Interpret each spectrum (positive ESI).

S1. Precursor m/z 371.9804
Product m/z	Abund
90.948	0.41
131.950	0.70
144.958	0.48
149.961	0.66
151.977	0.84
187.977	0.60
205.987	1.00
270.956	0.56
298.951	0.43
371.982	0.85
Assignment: Likely inorganic or metal-containing ion. tR 5.0 min.

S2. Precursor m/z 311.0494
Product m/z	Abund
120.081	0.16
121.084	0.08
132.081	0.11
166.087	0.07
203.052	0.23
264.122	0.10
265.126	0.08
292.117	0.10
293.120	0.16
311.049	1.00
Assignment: No confident formula. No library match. tR 5.0 min.

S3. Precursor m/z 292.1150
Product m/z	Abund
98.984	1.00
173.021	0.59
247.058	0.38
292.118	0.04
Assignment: Losses from the precursor: C2H7N to 247.058. Ranked ion formulas (unconfirmed): C8H23NO8P+ 0.42; C13H19NNaO5+ 0.13. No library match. tR 5.0 min.

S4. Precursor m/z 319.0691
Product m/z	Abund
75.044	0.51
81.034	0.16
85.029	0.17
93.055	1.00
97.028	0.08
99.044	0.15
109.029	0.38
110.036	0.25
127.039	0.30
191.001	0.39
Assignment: Fragment formulas: 93.055 C3H9O3+, 75.044 C3H7O2+. [M+H]+ of C9H18O10S; a weak lead is O=S(=O)(O)CC1OC(OCC(O)CO)C(O)C(O)C1O or something close to it. Class: Glycerolipids. tR 5.0 min.
Possible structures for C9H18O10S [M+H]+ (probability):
- 0.53 O=S(=O)(O)CC1OC(OCC(O)CO)C(O)C(O)C1O
- 0.14 O=S(=O)(O)CC1OC(OC(CO)CO)C(O)C(O)C1O
- 0.33 something else

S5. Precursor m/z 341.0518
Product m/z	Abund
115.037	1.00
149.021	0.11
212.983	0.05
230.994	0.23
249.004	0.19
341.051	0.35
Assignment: Fragment formulas: 249.004 C6H10NaO7S+, 115.037 C3H8NaO3+. [M+Na]+ of C9H18O10S; probably O=S(=O)(O)CC1OC(OCC(O)CO)C(O)C(O)C1O or a near isomer. Class: Glycerolipids. tR 5.1 min.
Possible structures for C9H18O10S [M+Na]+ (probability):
- 0.71 O=S(=O)(O)CC1OC(OCC(O)CO)C(O)C(O)C1O
- 0.13 O=S(=O)(O)CC1OC(OC(CO)CO)C(O)C(O)C1O
- 0.16 something else

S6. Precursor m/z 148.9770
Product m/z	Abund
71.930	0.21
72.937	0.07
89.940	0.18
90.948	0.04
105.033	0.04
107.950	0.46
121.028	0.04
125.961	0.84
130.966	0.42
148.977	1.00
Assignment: Likely iron adduct ion: FeC2H7NO3+. tR 5.1 min.

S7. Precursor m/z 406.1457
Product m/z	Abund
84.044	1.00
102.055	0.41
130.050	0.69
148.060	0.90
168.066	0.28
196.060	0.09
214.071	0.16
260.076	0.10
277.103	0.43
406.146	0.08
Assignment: Losses from the precursor: C5H7NO3 to 277.103. Fragments: 277.103 C10H17N2O7+, 168.066 C8H10NO3+, 148.060 C5H10NO4+, 130.050 C5H8NO3+, 102.055 C4H8NO2+, 84.044 C4H6NO+. [M+H]+ of C15H23N3O10; best candidate, uncertain: H-gamma-Glu-gamma-Glu-Glu-OH, NC(CCC(=O)NC(CCC(=O)NC(CCC(=O)O)C(=O)O)C(=O)O)C(=O)O. Class: Carboxylic acids and derivatives. tR 5.1 min.
Possible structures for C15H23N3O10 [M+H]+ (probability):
- 0.55 H-gamma-Glu-gamma-Glu-Glu-OH, NC(CCC(=O)NC(CCC(=O)NC(CCC(=O)O)C(=O)O)C(=O)O)C(=O)O
- 0.06 H-Glu-Glu-Glu-OH, NC(CCC(=O)O)C(=O)NC(CCC(=O)O)C(=O)NC(CCC(=O)O)C(=O)O
- 0.05 NC(CCC(=O)NC(CCC(=O)O)C(=O)NC(CCC(=O)O)C(=O)O)C(=O)O
- 0.03 NC(CCC(=O)O)C(=O)NC(CCC(=O)NC(CCC(=O)O)C(=O)O)C(=O)O
- 0.31 something else

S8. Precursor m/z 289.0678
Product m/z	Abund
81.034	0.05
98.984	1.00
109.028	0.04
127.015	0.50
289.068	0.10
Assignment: Losses from the precursor: C6H10O5 to 127.015. Fragments: 127.015 C2H8O4P+, 109.028 C6H5O2+, 98.984 H4O4P+, 81.034 C5H5O+. Likely formula C8H17O9P ([M+H]+, ion C8H18O9P+). tR 5.1 min.
Possible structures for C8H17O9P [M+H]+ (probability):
- 0.27 dimethyl (2,3,4,5-tetrahydroxy-6-oxohexyl) phosphate, COP(=O)(OC)OCC(O)C(O)C(O)C(O)C=O
- 0.73 something else

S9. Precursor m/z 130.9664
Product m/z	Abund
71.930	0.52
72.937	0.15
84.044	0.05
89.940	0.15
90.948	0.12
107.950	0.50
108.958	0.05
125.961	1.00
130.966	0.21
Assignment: Likely inorganic or metal-containing ion. tR 5.1 min.

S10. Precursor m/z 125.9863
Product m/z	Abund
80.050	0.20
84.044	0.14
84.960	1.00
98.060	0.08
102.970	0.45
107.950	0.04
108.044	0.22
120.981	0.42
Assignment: Likely calcium adduct ion: CaC3H4NO2+. tR 5.2 min.

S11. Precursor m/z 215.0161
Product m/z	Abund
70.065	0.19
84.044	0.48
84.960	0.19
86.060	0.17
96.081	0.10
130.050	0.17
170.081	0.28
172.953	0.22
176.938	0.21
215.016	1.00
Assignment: No confident formula. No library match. tR 5.2 min.

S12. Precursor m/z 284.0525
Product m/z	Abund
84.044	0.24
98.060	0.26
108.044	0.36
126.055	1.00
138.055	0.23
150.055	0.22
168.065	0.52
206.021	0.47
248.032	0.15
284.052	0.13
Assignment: Losses from the precursor: 2 H2O to 248.032. Fragment formulas: 206.021 C6H9NO5P+, 126.055 C6H8NO2+, 108.044 C6H6NO+. [M+H-H2O]+ of C8H16NO9P, probably N-Acetyl-D-Glucosamine 6-Phosphate, CC(=O)NC1C(O)OC(COP(=O)(O)O)C(O)C1O. tR 5.2 min.
Possible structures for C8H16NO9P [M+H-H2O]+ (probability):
- 0.77 N-Acetyl-D-Glucosamine 6-Phosphate, CC(=O)NC1C(O)OC(COP(=O)(O)O)C(O)C1O
- 0.23 something else

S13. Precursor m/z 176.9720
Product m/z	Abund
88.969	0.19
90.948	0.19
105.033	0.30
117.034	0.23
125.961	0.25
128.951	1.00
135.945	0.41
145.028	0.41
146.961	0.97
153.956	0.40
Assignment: Likely iron adduct ion: FeC4H6N2ONa+. tR 5.2 min.

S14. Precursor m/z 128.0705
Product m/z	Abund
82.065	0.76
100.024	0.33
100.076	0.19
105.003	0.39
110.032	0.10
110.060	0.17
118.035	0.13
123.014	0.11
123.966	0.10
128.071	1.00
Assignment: Losses from the precursor: H2O to 110.060, CO to 100.076, CH2O2 to 82.065. Peaks explained: 110.060 C6H8NO+, 100.076 C5H10NO+, 82.065 C5H8N+. Ion formula C6H10NO2+; adduct and structure open. tR 5.3 min.

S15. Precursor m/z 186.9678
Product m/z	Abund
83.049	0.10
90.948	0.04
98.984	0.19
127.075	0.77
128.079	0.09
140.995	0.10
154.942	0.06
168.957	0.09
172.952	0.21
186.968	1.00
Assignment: Likely inorganic or metal-containing ion. This scan alone may not settle the call. tR 5.3 min.

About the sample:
Study organism: Solanum lycopersicum
Mass spectrometer: Q Exactive
Run details: extract: methanol-water (1:1); method: Scherzo column, positive ESI, Q Exactive
Project: Tomato Endophyte Positive Mode
